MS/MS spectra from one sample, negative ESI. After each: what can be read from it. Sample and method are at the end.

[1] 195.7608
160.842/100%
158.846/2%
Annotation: Reads as inorganic or metal-containing ion. This scan alone may not settle the call. Estimated probability 0.78. The spectrum may be mixed. Eluted at 6.7 min. Collision energy 57.

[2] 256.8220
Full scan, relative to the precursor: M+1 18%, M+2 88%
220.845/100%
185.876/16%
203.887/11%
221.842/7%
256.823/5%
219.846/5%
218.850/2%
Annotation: Reads as inorganic or metal-containing ion. Estimated probability 0.80. Eluted at 6.7 min. Collision energy 57.

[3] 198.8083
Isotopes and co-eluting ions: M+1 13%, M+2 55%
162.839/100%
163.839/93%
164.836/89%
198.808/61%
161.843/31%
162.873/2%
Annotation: Reads as inorganic or metal-containing ion. Estimated probability 0.80. Eluted at 6.7 min. Collision energy 57.

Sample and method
Mass spectrometer: Thermo Q Exactive HF hybrid Orbitrap
Run type: blank
Data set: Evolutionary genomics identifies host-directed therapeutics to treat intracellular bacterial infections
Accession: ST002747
